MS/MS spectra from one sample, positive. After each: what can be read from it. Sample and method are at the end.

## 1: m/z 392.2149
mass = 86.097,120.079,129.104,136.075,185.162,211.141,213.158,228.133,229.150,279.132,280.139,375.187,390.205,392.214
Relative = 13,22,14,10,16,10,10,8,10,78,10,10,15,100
assignment = C5H12N+,C8H10N+,-,C8H10NO+,C10H21N2O+,-,C11H21N2O2+ (loss of C9H9NO3),C10H18N3O3+ (loss of C10H12O2),-,C14H19N2O4+ (loss of C6H11NO),-,C20H27N2O5+ (loss of NH3),-,C20H30N3O5+ precursor
Call: C20H30N3O5+; most likely C20H29N3O5 as [M+H]+. No structure assigned. A better scan would help confirm this. Retention 2.4 min.
Candidates for C20H29N3O5 [M+H]+, with the chance of each: Tyr-Pro-Ile, CCC(C)C(NC(=O)C1CCCN1C(=O)C(N)Cc1ccc(O)cc1)C(=O)O: 0.06; Tyr-Pro-Leu, CC(C)CC(NC(=O)C1CCCN1C(=O)C(N)Cc1ccc(O)cc1)C(=O)O: 0.05; other: 0.89

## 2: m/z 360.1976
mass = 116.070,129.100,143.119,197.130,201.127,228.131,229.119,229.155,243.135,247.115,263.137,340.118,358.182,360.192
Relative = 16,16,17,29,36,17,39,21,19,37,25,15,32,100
assignment = C5H10NO2+,C6H13N2O+,C7H15N2O+,C15H17+ (loss of CH13N3O4S),C14H17O+ (loss of C2H13N3O3S),C10H18N3O3+ (loss of C6H12OS),-,C11H21N2O3+ (loss of C5H9NOS),-,C15H19OS+ (loss of CH11N3O3),C14H19N2O3+ (loss of C2H11NOS),-,-,C16H30N3O4S+ precursor
Call: Ion formula probably C16H30N3O4S+. This spectrum alone may not be enough to confirm it. Retention 2.4 min.

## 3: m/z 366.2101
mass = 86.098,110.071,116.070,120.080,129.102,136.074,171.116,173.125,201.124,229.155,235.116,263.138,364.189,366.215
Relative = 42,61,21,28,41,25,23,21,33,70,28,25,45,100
assignment = -,C5H8N3+,C5H10NO2+,C8H10N+,C6H13N2O+,C8H10NO+,C13H15+ (loss of C4H13N5O4),-,-,-,C11H15N4O2+ (loss of C6H13NO2),C14H19N2O3+ (loss of C3H9N3O),-,C17H28N5O4+ precursor
Call: Ion formula probably C17H28N5O4+. A better scan would help confirm this. Retention 2.4 min.
Candidates for C17H27N5O4 [M+H]+, with the chance of each: CCC(C)C(NC(=O)C1CCCN1C(=O)C(N)Cc1cnc[nH]1)C(=O)O: 0.13; CC(C)CC(NC(=O)C1CCCN1C(=O)C(N)Cc1cnc[nH]1)C(=O)O: 0.09; COC(=O)C(NC(=O)C1CCCN1C(=O)C(N)Cc1cnc[nH]1)C(C)C (in silico): 0.03; other: 0.75

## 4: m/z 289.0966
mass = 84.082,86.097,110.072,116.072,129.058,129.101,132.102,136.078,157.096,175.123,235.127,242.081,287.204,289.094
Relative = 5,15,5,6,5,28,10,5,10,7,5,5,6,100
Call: Small ions: 86.097 C5H12N+, 84.082 C5H10N+. Retention 2.4 min.

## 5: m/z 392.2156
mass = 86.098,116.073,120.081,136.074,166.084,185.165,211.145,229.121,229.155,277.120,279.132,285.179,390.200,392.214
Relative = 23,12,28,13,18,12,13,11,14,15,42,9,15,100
assignment = -,-,C8H10N+,C8H10NO+,C9H12NO2+,C10H21N2O+,C16H19+ (loss of C4H11N3O5),C15H17O2+ (loss of C5H13N3O3),C11H21N2O3+ (loss of C9H9NO2),C19H17O2+ (loss of CH13N3O3),C14H19N2O4+ (loss of C6H11NO),C14H25N2O4+ (loss of C6H5NO),-,C20H30N3O5+ precursor
Call: C20H30N3O5+; most likely C20H29N3O5 as [M+H]+. No structure assigned. A better scan would help confirm this. Retention 2.4 min.
Candidates for C20H29N3O5 [M+H]+, with the chance of each: Tyr-Pro-Ile, CCC(C)C(NC(=O)C1CCCN1C(=O)C(N)Cc1ccc(O)cc1)C(=O)O: 0.06; Tyr-Pro-Leu, CC(C)CC(NC(=O)C1CCCN1C(=O)C(N)Cc1ccc(O)cc1)C(=O)O: 0.05; other: 0.89

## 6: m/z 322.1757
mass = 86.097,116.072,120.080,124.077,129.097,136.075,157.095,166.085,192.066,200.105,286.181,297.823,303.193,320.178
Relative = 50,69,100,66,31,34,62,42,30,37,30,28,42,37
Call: Small ions: 86.097 C5H12N+. Retention 2.4 min.

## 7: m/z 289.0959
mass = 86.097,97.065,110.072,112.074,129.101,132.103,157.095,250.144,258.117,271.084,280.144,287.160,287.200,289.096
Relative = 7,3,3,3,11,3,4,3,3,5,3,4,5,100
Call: Candidate ion formulas, none certain: C18H13N2O2+ 0.63. The first would be C18H12N2O2 as [M+H]+. Losses from the precursor: H2O to 271.084. Small ions: 86.097 C5H12N+. Retention 2.4 min.

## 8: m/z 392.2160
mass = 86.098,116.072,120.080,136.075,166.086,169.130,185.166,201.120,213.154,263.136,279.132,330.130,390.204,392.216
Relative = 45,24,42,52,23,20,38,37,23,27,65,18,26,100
assignment = C5H12N+,C5H10NO2+,C8H10N+,C8H10NO+,C9H12NO2+,-,-,C9H17N2O3+ (loss of C11H13NO2),-,C14H19N2O3+ (loss of C6H11NO2),C14H19N2O4+ (loss of C6H11NO),-,-,C20H30N3O5+ precursor
Call: C20H30N3O5+; most likely C20H29N3O5 as [M+H]+. No structure assigned. A better scan would help confirm this. Retention 2.4 min.
Candidates for C20H29N3O5 [M+H]+, with the chance of each: Tyr-Pro-Ile, CCC(C)C(NC(=O)C1CCCN1C(=O)C(N)Cc1ccc(O)cc1)C(=O)O: 0.06; Tyr-Pro-Leu, CC(C)CC(NC(=O)C1CCCN1C(=O)C(N)Cc1ccc(O)cc1)C(=O)O: 0.05; other: 0.89

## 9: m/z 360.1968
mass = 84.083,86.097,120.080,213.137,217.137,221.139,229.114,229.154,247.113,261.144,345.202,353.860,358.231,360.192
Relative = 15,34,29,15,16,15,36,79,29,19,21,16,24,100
assignment = -,C5H12N+,C8H10N+,C14H17N2+ (loss of C2H13NO4S),C10H21N2OS+ (loss of C6H9NO3),-,-,C11H21N2O3+ (loss of C5H9NOS),C15H19OS+ (loss of CH11N3O3),-,-,-,-,C16H30N3O4S+ precursor
Call: Ion formula probably C16H30N3O4S+. A better scan would help confirm this. Retention 2.4 min.
Candidates for C16H29N3O4S [M+H]+, with the chance of each: Met-Pro-Ile, CCC(C)C(NC(=O)C1CCCN1C(=O)C(N)CCSC)C(=O)O: 0.16; Met-Pro-Leu, CSCCC(N)C(=O)N1CCCC1C(=O)NC(CC(C)C)C(=O)O: 0.13; other: 0.71

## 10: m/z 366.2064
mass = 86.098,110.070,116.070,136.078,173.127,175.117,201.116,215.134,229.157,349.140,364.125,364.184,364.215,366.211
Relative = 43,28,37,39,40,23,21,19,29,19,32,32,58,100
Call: Small ions: 116.070 C5H10NO2+. Retention 2.4 min.

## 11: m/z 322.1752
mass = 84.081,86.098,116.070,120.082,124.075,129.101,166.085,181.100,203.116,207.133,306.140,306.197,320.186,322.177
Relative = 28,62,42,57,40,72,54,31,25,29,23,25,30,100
assignment = C5H10N+,-,C5H10NO2+,-,C7H10NO+ (loss of C9H14N2O3),C6H13N2O+ (loss of C10H11NO3),C9H12NO2+ (loss of C7H12N2O2),C14H13+ (loss of C2H11N3O4),C12H15N2O+ (loss of C4H9NO3),C8H19N2O4+ (loss of C8H5N),C15H20N3O4+ (loss of CH4),-,-,C16H24N3O4+ precursor
Call: C16H24N3O4+; most likely C16H23N3O4 as [M+H]+. No structure assigned. A better scan would help confirm this. Retention 2.4 min.

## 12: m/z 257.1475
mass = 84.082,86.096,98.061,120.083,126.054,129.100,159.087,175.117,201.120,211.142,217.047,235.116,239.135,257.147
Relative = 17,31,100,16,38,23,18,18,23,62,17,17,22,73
assignment = C5H10N+ (loss of C7H11NO4),C5H12N+ (loss of C7H9NO4),C5H8NO+ (loss of C7H13NO3),-,C6H8NO2+ (loss of C6H13NO2),C6H13N2O+ (loss of C6H8O3),-,-,C9H17N2O3+ (loss of C3H4O),C11H19N2O2+ (loss of CH2O2),-,-,C12H19N2O3+ (loss of H2O),C12H21N2O4+ precursor
Call: C12H21N2O4+; most likely C12H20N2O4 as [M+H]+. No structure assigned. Likely class: Carboxylic acids and derivatives. A better scan would help confirm this. Retention 2.4 min.

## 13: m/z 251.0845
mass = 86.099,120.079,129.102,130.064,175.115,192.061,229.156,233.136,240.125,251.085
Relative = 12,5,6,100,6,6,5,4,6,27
assignment = -,C8H10N+ (loss of C4H5NO2S),-,C9H8N+ (loss of C3H7NO2S),-,-,-,-,-,C12H15N2O2S+ precursor
Call: Ion formula probably C12H15N2O2S+. Retention 2.4 min.

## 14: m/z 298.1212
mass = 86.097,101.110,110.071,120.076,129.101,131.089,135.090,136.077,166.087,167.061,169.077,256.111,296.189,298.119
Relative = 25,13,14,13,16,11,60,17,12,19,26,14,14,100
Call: Candidate ion formulas, none certain: C13H20N3O3S+ 0.29. Losses from the precursor: C2H2O to 256.111, C5H7NO3 to 169.077. Small ions: 86.097 C5H12N+. Retention 2.4 min.

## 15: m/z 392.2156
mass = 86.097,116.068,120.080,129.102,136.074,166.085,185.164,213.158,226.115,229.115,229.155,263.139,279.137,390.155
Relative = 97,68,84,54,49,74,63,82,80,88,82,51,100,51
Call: Small ions: 116.068 C5H10NO2+, 86.097 C5H12N+. Retention 2.4 min.

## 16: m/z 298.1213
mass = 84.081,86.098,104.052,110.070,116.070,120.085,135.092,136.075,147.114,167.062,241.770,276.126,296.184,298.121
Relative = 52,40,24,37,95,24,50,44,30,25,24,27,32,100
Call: Candidate ion formulas, none certain: C14H21NO4P+ 0.18. Small ions: 116.070 C5H10NO2+, 84.081 C5H10N+. Retention 2.5 min.

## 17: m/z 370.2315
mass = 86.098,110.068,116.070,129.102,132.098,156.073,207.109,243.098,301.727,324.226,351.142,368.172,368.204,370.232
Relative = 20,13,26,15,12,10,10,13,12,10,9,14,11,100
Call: Ion formula probably C18H32N3O5+. A better scan would help confirm this. Retention 2.5 min.

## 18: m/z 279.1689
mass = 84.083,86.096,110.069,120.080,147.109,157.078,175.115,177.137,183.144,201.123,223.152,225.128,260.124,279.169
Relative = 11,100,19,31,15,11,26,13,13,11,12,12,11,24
assignment = -,C5H12N+ (loss of C10H11NO3),-,C8H10N+ (loss of C7H13NO3),-,-,-,C11H17N2+ (loss of C4H6O3),-,C9H17N2O3+ (loss of C6H6),-,-,-,C15H23N2O3+ precursor
Call: C15H23N2O3+; most likely C15H22N2O3 as [M+H]+. No structure assigned. Likely class: Carboxylic acids and derivatives. A better scan would help confirm this. Retention 2.5 min.

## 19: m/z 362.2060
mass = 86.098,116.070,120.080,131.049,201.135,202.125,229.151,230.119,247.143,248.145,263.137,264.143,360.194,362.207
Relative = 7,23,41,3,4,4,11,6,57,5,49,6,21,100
assignment = C5H12N+,C5H10NO2+,C8H10N+,C9H7O+,-,-,-,C14H16NO2+ (loss of C5H12N2O2),C14H19N2O2+ (loss of C5H9NO2),-,C14H19N2O3+ (loss of C5H9NO),-,-,C19H28N3O4+ precursor
Call: Tentatively Val-Phe-Pro, CC(C)C(N)C(=O)NC(Cc1ccccc1)C(=O)N1CCCC1C(=O)O or a related isomer (C19H27N3O4, [M+H]+). Likely class: Carboxylic acids and derivatives. Retention 2.5 min.

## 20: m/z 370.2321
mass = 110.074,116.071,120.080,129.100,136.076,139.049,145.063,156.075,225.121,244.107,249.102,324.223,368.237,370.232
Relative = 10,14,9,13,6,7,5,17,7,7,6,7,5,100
assignment = -,C5H10NO2+,C8H10N+,C6H13N2O+,C8H10NO+,C6H7N2O2+,C10H9O+,C6H10N3O2+,C11H17N2O3+ (loss of C7H15NO2),-,-,C17H30N3O3+ (loss of CH2O2),-,C18H32N3O5+ precursor
Call: Ion formula probably C18H32N3O5+. A better scan would help confirm this. Retention 2.5 min.

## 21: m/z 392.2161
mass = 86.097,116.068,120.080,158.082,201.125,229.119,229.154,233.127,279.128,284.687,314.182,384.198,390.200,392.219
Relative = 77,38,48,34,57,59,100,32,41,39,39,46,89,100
assignment = C5H12N+,C5H10NO2+,C8H10N+,C7H12NO3+,C14H17O+ (loss of C6H13N3O4),-,C11H21N2O3+ (loss of C9H9NO2),C13H17N2O2+ (loss of C7H13NO3),-,-,-,-,-,C20H30N3O5+ precursor
Call: C20H30N3O5+; most likely C20H29N3O5 as [M+H]+. No structure assigned. A better scan would help confirm this. Retention 2.5 min.
Candidates for C20H29N3O5 [M+H]+, with the chance of each: Tyr-Pro-Ile, CCC(C)C(NC(=O)C1CCCN1C(=O)C(N)Cc1ccc(O)cc1)C(=O)O: 0.06; Tyr-Pro-Leu, CC(C)CC(NC(=O)C1CCCN1C(=O)C(N)Cc1ccc(O)cc1)C(=O)O: 0.05; other: 0.89

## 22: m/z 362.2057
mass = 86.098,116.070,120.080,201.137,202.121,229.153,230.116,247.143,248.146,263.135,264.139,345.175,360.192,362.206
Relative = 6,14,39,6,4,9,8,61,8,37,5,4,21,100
assignment = C5H12N+,C5H10NO2+,C8H10N+,C13H17N2+ (loss of C6H11NO4),C13H16NO+ (loss of C6H12N2O3),C11H21N2O3+ (loss of C8H7NO),C14H16NO2+ (loss of C5H12N2O2),C14H19N2O2+ (loss of C5H9NO2),-,C14H19N2O3+ (loss of C5H9NO),-,-,-,C19H28N3O4+ precursor
Call: Tentatively Val-Phe-Pro, CC(C)C(N)C(=O)NC(Cc1ccccc1)C(=O)N1CCCC1C(=O)O or a related isomer (C19H27N3O4, [M+H]+). Likely class: Carboxylic acids and derivatives. Retention 2.5 min.

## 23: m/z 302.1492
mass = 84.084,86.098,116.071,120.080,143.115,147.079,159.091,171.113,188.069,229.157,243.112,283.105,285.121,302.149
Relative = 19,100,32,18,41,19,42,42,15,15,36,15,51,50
assignment = -,-,C5H10NO2+ (loss of C11H10N2O),C8H10N+ (loss of C8H10N2O3),-,C10H11O+ (loss of C6H9N3O2),C10H11N2+ (loss of C6H9NO3),C8H15N2O2+ (loss of C8H5NO),C11H10NO2+ (loss of C5H10N2O),-,C14H15N2O2+ (loss of C2H5NO),-,C16H17N2O3+ (loss of NH3),C16H20N3O3+ precursor
Call: Ion formula probably C16H20N3O3+. Retention 2.5 min.

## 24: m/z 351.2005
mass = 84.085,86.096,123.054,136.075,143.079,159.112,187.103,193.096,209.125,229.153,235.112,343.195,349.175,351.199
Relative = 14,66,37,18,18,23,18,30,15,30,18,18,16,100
assignment = -,C5H12N+,C6H7N2O+,C8H10NO+,C6H11N2O2+,C7H15N2O2+ (loss of C10H12N2O2),-,C10H13N2O2+ (loss of C7H14N2O2),C6H17N4O4+ (loss of C11H10),C11H21N2O3+ (loss of C6H6N2O),-,-,-,C17H27N4O4+ precursor
Call: C17H27N4O4+; most likely C17H26N4O4 as [M+H]+. No structure assigned. A better scan would help confirm this. Retention 2.5 min.

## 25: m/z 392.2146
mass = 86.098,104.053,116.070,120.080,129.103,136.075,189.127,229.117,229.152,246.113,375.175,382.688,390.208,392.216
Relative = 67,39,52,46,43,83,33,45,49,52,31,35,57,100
assignment = -,-,C5H10NO2+,C8H10N+,-,C8H10NO+,C13H17O+,C10H17N2O4+ (loss of C10H13NO),C11H21N2O3+ (loss of C9H9NO2),C14H16NO3+ (loss of C6H14N2O2),-,-,-,C20H30N3O5+ precursor
Call: C20H30N3O5+; most likely C20H29N3O5 as [M+H]+. No structure assigned. A better scan would help confirm this. Retention 2.5 min.
Candidates for C20H29N3O5 [M+H]+, with the chance of each: Tyr-Pro-Ile, CCC(C)C(NC(=O)C1CCCN1C(=O)C(N)Cc1ccc(O)cc1)C(=O)O: 0.06; Tyr-Pro-Leu, CC(C)CC(NC(=O)C1CCCN1C(=O)C(N)Cc1ccc(O)cc1)C(=O)O: 0.05; other: 0.89

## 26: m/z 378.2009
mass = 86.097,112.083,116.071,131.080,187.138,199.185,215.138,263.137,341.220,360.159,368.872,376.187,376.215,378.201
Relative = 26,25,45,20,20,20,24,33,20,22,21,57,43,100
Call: Ion formula probably C17H29N3NaO5+. This ion alone may not settle the call. Retention 2.5 min.

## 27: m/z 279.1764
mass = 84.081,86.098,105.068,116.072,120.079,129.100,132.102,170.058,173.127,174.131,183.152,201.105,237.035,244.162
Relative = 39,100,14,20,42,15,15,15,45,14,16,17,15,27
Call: Small ions: 86.098 C5H12N+, 84.081 C5H10N+. Retention 2.6 min.

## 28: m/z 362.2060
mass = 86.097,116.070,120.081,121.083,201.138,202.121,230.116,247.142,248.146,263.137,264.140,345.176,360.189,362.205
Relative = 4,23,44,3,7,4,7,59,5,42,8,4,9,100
assignment = C5H12N+,C5H10NO2+,C8H10N+,-,C13H17N2+ (loss of C6H11NO4),C13H16NO+ (loss of C6H12N2O3),C14H16NO2+ (loss of C5H12N2O2),C14H19N2O2+ (loss of C5H9NO2),-,C14H19N2O3+ (loss of C5H9NO),-,C19H25N2O4+ (loss of NH3),-,C19H28N3O4+ precursor
Call: Tentatively Val-Phe-Pro, CC(C)C(N)C(=O)NC(Cc1ccccc1)C(=O)N1CCCC1C(=O)O or a related isomer (C19H27N3O4, [M+H]+). Likely class: Carboxylic acids and derivatives. Retention 2.6 min.

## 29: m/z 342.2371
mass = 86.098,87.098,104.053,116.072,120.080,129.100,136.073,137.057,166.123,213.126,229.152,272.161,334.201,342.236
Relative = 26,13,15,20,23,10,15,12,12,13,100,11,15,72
assignment = -,-,-,C5H10NO2+,C8H10N+,C6H13N2O+,C8H10NO+,-,C10H16NO+ (loss of C7H16N2O3),C15H17O+ (loss of C2H15N3O3),C11H21N2O3+ (loss of C6H11NO),C12H22N3O4+ (loss of C5H10),-,C17H32N3O4+ precursor
Call: Likely diprotin A, CCC(C)C(N)C(=O)N1CCCC1C(=O)NC(C(=O)O)C(C)CC or a close isomer (C17H31N3O4, [M+H]+). A better scan would help confirm this. Retention 2.6 min.
Candidates for C17H31N3O4 [M+H]+, with the chance of each: diprotin A, CCC(C)C(N)C(=O)N1CCCC1C(=O)NC(C(=O)O)C(C)CC: 0.18; Leu-Pro-Ile, CCC(C)C(NC(=O)C1CCCN1C(=O)C(N)CC(C)C)C(=O)O: 0.03; other: 0.79

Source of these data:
Organism: Mus musculus
Instrument: maXis
Preparation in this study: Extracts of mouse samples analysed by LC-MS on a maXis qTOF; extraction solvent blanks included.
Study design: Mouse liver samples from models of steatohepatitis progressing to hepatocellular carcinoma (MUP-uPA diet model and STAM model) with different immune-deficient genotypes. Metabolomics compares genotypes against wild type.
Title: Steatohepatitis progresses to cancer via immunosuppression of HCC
